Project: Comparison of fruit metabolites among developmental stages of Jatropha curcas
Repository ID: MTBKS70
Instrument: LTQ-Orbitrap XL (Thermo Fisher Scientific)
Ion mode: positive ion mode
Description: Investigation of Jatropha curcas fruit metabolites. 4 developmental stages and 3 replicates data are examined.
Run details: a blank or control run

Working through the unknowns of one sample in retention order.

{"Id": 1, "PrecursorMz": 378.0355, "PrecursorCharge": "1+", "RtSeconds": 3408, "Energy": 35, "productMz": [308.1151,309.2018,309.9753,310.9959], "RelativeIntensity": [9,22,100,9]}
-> Reads as inorganic or metal-containing ion. A better scan would help confirm this.

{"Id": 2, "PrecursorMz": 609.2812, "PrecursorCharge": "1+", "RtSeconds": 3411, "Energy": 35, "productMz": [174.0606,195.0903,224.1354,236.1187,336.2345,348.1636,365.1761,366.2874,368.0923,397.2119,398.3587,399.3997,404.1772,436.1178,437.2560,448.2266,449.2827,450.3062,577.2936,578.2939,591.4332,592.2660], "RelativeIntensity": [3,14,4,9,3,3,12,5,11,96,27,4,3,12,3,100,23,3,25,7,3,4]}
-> Tentatively Reserpine, COC(=O)C1C2CC3c4[nH]c5cc(OC)ccc5c4CCN3CC2CC(OC(=O)c2cc(OC)c(OC)c(OC)c2)C1OC (C33H40N2O9, [M+H]+).
Peak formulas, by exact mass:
m/z 195.0903 C13H11N2+
m/z 365.1761 C23H25O4+
m/z 397.2119 C23H29N2O4+
m/z 448.2266 C31H30NO2+
m/z 449.2827 C28H37N2O3+
Ranked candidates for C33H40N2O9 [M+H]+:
Reserpine, COC(=O)C1C2CC3c4[nH]c5cc(OC)ccc5c4CCN3CC2CC(OC(=O)c2cc(OC)c(OC)c(OC)c2)C1OC: 0.56
something else: 0.44

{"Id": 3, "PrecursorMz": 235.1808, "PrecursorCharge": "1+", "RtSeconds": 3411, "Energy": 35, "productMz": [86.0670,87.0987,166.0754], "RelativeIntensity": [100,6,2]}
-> Ion formula probably C14H23N2O+. Some main peaks are unassigned, so the spectrum may be mixed.

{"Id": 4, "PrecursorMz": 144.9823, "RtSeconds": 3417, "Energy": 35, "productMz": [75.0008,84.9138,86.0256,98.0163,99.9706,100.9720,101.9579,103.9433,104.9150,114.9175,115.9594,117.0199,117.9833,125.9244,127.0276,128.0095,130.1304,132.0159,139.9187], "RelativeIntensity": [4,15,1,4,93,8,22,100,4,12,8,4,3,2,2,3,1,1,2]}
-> Reads as inorganic or metal-containing ion.

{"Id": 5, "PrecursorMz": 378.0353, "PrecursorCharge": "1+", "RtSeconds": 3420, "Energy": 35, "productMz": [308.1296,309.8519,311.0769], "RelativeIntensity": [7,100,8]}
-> Reads as inorganic or metal-containing ion. A better scan would help confirm this.
